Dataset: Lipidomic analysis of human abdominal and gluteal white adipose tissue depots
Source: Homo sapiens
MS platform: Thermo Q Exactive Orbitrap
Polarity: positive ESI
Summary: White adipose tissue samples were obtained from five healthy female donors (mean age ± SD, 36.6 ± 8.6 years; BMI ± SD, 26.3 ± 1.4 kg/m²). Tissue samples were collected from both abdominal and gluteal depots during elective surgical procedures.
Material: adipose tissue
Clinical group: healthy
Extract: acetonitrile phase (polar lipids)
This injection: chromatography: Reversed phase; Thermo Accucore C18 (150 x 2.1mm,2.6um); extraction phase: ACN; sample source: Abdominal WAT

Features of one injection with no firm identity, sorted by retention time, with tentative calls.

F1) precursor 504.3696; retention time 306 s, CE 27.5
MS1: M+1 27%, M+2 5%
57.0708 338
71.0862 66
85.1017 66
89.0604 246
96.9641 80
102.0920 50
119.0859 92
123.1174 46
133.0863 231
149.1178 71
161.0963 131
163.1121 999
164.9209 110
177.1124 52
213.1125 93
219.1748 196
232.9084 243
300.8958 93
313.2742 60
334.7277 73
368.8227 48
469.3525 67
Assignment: Low-mass fragments fit 163.1121 C11H15O+, 149.1178 C7H17O3+, 133.0863 C6H13O3+, 119.0859 C9H11+, 102.0920 C5H12NO+, 89.0604 C4H9O2+, 85.1017 C6H13+, 71.0862 C5H11+. Often a marker: 133.0863 (polyethylene glycol unit), 89.0604 (polyethylene glycol unit); isomers are possible. No formula scored well. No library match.

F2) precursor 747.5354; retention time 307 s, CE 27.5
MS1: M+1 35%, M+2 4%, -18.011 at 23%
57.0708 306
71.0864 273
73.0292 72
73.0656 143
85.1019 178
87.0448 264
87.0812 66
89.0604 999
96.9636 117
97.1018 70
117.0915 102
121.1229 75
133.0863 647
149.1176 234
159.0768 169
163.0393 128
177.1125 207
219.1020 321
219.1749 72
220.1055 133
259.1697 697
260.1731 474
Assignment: Low-mass fragments fit 159.0768 C6H11N2O3+, 149.1176 C7H17O3+, 133.0863 C6H13O3+, 117.0915 C6H13O2+, 97.1018 C7H13+, 89.0604 C4H9O2+, 87.0812 C5H11O+, 87.0448 C4H7O2+, 85.1019 C6H13+, 73.0656 C4H9O+, 73.0292 C3H5O2+, 71.0864 C5H11+. Often a marker: 133.0863 (polyethylene glycol unit), 89.0604 (polyethylene glycol unit); isomers are possible. No formula scored well. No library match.

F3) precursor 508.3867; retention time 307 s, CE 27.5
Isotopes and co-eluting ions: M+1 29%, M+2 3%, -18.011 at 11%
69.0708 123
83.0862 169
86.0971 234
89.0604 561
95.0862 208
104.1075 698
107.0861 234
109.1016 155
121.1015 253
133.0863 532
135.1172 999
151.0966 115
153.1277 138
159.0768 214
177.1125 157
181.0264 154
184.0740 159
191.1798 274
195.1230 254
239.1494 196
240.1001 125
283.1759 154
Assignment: Tentative composition C26H54NO8+. A better scan would help confirm this.
Peak assignments: 69.0708 C5H9+; 83.0862 C6H11+; 89.0604 C4H9O2+; 95.0862 C7H11+; 107.0861 C8H11+; 109.1016 C8H13+; 121.1015 C9H13+; 133.0863 C6H13O3+; 135.1172 C10H15+; 151.0966 C6H15O4+; 153.1277 C10H17O+; 177.1125 C8H17O4+; 184.0740 C9H12O4+•; 191.1798 C14H23+; 195.1230 C8H19O5+; 239.1494 C10H23O6+; 240.1001 C12H16O5+•; 283.1759 C12H27O7+

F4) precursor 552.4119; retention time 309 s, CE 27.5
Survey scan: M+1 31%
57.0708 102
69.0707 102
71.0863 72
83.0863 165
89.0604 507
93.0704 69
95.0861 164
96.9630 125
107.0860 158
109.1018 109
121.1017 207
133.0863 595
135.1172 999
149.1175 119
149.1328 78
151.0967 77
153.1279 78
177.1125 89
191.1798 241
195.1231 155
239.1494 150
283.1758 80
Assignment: Tentative composition C28H58NO9+.
Peak assignments: 57.0708 C4H9+; 69.0707 C5H9+; 71.0863 C5H11+; 83.0863 C6H11+; 89.0604 C4H9O2+; 93.0704 C7H9+; 95.0861 C7H11+; 107.0860 C8H11+; 109.1018 C8H13+; 121.1017 C9H13+; 133.0863 C6H13O3+; 135.1172 C10H15+; 149.1175 C7H17O3+; 149.1328 C11H17+; 151.0967 C6H15O4+; 153.1279 C10H17O+; 177.1125 C8H17O4+; 191.1798 C14H23+; 195.1231 C8H19O5+; 239.1494 C10H23O6+; 283.1758 C12H27O7+

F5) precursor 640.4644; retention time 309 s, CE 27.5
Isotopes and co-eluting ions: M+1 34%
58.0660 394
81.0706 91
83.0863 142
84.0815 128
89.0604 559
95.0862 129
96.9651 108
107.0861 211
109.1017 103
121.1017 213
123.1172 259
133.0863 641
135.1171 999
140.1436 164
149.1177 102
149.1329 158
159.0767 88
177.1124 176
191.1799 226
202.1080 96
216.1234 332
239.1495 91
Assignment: Tentative composition C32H66NO11+. The call may need more than this one scan.
Peak assignments: 81.0706 C6H9+; 83.0863 C6H11+; 89.0604 C4H9O2+; 95.0862 C7H11+; 107.0861 C8H11+; 109.1017 C8H13+; 121.1017 C9H13+; 123.1172 C9H15+; 133.0863 C6H13O3+; 135.1171 C10H15+; 149.1177 C7H17O3+; 149.1329 C11H17+; 177.1124 C8H17O4+; 191.1799 C14H23+; 202.1080 C9H16NO4+; 216.1234 C10H18NO4+; 239.1495 C10H23O6+

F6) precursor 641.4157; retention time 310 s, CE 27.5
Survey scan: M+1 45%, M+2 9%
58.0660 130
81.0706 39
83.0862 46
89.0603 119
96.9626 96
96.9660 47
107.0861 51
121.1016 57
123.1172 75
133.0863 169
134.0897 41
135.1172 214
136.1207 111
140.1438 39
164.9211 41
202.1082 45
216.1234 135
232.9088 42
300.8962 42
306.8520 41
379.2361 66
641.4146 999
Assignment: Low-mass fragments fit 140.1438 C9H18N+, 135.1172 C10H15+, 133.0863 C6H13O3+, 123.1172 C9H15+, 121.1016 C9H13+, 107.0861 C8H11+, 89.0603 C4H9O2+, 83.0862 C6H11+, 81.0706 C6H9+. Often a marker: 133.0863 (polyethylene glycol unit), 89.0603 (polyethylene glycol unit); isomers are possible. No formula scored well. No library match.

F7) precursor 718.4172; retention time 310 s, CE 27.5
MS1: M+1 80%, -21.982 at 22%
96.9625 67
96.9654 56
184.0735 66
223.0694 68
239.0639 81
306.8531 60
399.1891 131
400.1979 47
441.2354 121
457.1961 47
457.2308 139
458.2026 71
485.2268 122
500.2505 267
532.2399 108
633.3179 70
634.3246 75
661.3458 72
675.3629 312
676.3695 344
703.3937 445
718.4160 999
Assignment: No formula scored well. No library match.

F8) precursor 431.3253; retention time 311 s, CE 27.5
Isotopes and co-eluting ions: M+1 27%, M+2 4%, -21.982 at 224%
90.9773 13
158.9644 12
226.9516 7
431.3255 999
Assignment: Ion formula C24H44N2NaO3+; adduct and structure open. Another ion of the same compound would help confirm this.

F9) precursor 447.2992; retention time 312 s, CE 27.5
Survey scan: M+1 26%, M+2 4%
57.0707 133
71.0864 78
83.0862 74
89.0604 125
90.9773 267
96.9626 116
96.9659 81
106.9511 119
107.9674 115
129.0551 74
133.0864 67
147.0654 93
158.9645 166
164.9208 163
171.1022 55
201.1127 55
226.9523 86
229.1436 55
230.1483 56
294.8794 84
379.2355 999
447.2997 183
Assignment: Ion formula C24H44KN2O3+; adduct and structure open. Another ion of the same compound would help confirm this.

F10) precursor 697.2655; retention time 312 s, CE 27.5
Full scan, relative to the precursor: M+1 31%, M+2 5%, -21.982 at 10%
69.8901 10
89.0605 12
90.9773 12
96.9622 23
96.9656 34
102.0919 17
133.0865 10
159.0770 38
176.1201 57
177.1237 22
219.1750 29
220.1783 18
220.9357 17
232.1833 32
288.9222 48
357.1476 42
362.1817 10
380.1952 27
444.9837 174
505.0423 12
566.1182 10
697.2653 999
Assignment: Low-mass fragments fit 159.0770 C6H11N2O3+, 133.0865 C6H13O3+, 102.0919 C5H12NO+, 89.0605 C4H9O2+. No formula scored well. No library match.

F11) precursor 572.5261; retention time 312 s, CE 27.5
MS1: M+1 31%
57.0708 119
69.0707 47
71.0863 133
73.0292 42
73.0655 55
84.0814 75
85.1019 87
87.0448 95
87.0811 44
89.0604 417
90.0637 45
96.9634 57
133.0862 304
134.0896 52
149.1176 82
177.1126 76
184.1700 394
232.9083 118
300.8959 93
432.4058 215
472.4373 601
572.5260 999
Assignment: Tentative composition C34H70NO5+.
Peak assignments: 57.0708 C4H9+; 69.0707 C5H9+; 71.0863 C5H11+; 73.0292 C3H5O2+; 73.0655 C4H9O+; 84.0814 C5H10N+; 85.1019 C6H13+; 87.0448 C4H7O2+; 87.0811 C5H11O+; 149.1176 C7H17O3+; 184.1700 C11H22NO+; 432.4058 C25H54NO4+; 472.4373 C28H58NO4+; 572.5260 C34H70NO5+ precursor

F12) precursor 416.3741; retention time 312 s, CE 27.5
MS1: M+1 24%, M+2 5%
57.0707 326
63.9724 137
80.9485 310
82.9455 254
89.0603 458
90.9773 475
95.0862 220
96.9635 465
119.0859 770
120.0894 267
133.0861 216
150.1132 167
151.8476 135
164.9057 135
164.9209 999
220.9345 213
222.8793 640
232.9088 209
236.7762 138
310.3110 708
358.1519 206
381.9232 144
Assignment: Tentative composition C24H50NO4+. Much of the strong signal is not assigned to this ion.

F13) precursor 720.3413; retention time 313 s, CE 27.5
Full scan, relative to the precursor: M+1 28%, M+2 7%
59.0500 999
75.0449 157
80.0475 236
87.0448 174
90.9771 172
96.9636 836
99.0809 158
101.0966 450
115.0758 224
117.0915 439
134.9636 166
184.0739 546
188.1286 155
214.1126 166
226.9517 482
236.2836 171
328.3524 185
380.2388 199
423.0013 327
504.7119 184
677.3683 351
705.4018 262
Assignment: Low-mass fragments fit 117.0915 C6H13O2+, 115.0758 C6H11O2+, 101.0966 C6H13O+, 99.0809 C6H11O+, 87.0448 C4H7O2+, 75.0449 C3H7O2+, 59.0500 C3H7O+. No formula scored well. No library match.

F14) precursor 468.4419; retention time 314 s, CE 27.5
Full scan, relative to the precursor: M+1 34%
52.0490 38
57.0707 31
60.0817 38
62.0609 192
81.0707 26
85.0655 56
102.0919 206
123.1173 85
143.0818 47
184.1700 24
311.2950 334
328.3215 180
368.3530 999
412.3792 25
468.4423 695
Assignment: [M+H]+ of C29H57NO3; probably CCCCCCCCCCCCCCCCCC(=O)OCCN1C(C)(C)CC(O)CC1(C)C or a near isomer. Class: Fatty Acyls.
Chance of each structure for C29H57NO3 [M+H]+: CCCCCCCCCCCCCCCCCC(=O)OCCN1C(C)(C)CC(O)CC1(C)C, p=0.71; none of these, p=0.29
Peak assignments: 62.0609 C2H8NO+; 85.0655 C5H9O+; 102.0919 C5H12NO+; 123.1173 C9H15+; 311.2950 C20H39O2+; 328.3215 C20H42NO2+; 368.3530 C23H46NO2+; 468.4423 C29H58NO3+ precursor

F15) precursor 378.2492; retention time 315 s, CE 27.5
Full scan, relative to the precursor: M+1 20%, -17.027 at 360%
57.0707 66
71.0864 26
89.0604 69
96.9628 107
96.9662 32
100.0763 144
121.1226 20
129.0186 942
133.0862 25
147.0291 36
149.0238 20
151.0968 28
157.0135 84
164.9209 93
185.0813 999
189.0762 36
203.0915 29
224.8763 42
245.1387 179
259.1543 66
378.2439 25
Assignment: Likely Tributyl citrate, CCCCOC(=O)CC(O)(CC(=O)OCCCC)C(=O)OCCCC (C18H32O7, [M+NH4]+).
Chance of each structure for C18H32O7 [M+NH4]+: Tributyl citrate, CCCCOC(=O)CC(O)(CC(=O)OCCCC)C(=O)OCCCC, p=0.71; tris(2-methylpropyl) 2-hydroxypropane-1,2,3-tricarboxylate, CC(C)COC(=O)CC(O)(CC(=O)OCC(C)C)C(=O)OCC(C)C, p=0.05; dibutyl 2-(1-butylperoxyethenyl)-2-hydroxybutanedioate, C=C(OOCCCC)C(O)(CC(=O)OCCCC)C(=O)OCCCC, p=0.03; none of these, p=0.21
Peak assignments: 57.0707 C4H9+ (piece *CCCC); 89.0604 C4H9O2+; 129.0186 C5H5O4+; 157.0135 C6H5O5+; 185.0813 C9H13O4+; 245.1387 C12H21O5+ (piece *C(O)(CC(=O)OCCCC)C(=O)OCCCC); 259.1543 C13H23O5+

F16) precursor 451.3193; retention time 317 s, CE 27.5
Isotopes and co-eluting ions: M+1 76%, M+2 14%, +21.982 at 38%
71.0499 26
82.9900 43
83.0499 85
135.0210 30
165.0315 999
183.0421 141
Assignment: Low-mass fragments fit 83.0499 C5H7O+. No formula scored well. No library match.

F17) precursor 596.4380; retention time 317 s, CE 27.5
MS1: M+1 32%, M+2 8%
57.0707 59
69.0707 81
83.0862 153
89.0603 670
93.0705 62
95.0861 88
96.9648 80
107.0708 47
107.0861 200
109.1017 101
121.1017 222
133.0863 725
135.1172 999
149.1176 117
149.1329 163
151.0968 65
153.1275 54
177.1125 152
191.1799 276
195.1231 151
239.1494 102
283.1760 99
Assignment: Tentative composition C30H62NO10+.
Peak assignments: 57.0707 C4H9+; 69.0707 C5H9+; 83.0862 C6H11+; 89.0603 C4H9O2+; 93.0705 C7H9+; 95.0861 C7H11+; 107.0708 C4H11O3+; 107.0861 C8H11+; 109.1017 C8H13+; 121.1017 C9H13+; 133.0863 C6H13O3+; 135.1172 C10H15+; 149.1176 C7H17O3+; 149.1329 C11H17+; 151.0968 C6H15O4+; 153.1275 C10H17O+; 177.1125 C8H17O4+; 191.1799 C14H23+; 195.1231 C8H19O5+; 239.1494 C10H23O6+; 283.1760 C12H27O7+

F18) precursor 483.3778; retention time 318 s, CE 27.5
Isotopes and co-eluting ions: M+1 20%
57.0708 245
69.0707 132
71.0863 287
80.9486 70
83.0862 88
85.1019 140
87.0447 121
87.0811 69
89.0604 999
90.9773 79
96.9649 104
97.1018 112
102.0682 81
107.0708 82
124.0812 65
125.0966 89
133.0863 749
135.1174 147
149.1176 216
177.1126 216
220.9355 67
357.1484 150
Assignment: Low-mass fragments fit 149.1176 C7H17O3+, 135.1174 C10H15+, 133.0863 C6H13O3+, 125.0966 C8H13O+, 107.0708 C4H11O3+, 97.1018 C7H13+, 89.0604 C4H9O2+, 87.0811 C5H11O+, 87.0447 C4H7O2+, 85.1019 C6H13+, 83.0862 C6H11+, 71.0863 C5H11+, 69.0707 C5H9+. Often a marker: 133.0863 (polyethylene glycol unit), 89.0604 (polyethylene glycol unit); isomers are possible. Tentative formulas, best first: C22H51N4O7+ 0.21. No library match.

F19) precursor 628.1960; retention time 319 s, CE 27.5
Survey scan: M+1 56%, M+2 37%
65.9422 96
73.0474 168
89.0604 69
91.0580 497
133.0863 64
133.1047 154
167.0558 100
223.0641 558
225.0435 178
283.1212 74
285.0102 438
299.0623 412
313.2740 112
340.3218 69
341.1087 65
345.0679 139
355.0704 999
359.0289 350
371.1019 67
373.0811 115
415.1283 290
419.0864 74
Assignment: Likely siloxane background ion.

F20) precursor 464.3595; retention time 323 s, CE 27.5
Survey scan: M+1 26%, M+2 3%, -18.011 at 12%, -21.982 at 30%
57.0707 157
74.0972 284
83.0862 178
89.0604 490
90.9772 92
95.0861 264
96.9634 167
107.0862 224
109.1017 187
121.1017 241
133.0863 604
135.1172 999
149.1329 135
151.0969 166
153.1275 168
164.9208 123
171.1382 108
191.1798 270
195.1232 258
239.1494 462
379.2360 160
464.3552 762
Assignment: Tentative formulas, best first: C24H50NO7+ 0.83. If C24H50NO7+: fragment formulas: 239.1494 C10H23O6+, 195.1232 C8H19O5+, 191.1798 C14H23+, 171.1382 C10H19O2+, 153.1275 C10H17O+, 151.0969 C6H15O4+, 149.1329 C11H17+, 135.1172 C10H15+, 121.1017 C9H13+, 109.1017 C8H13+, 107.0862 C8H11+, 95.0861 C7H11+, 83.0862 C6H11+, 57.0707 C4H9+. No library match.

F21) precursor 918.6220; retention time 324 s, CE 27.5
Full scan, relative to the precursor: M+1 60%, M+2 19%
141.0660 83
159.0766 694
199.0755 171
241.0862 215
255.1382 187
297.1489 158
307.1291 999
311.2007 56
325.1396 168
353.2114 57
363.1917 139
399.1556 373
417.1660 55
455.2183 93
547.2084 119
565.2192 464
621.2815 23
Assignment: Low-mass fragments fit 159.0766 C6H11N2O3+, 141.0660 C6H9N2O2+. No formula scored well. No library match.

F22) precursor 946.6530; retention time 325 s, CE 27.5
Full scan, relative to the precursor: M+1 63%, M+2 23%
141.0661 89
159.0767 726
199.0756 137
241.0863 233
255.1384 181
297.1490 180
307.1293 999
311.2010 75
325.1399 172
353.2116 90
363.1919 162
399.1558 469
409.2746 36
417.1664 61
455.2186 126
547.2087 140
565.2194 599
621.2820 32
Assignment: Low-mass fragments fit 159.0767 C6H11N2O3+, 141.0661 C6H9N2O2+. No formula scored well. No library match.
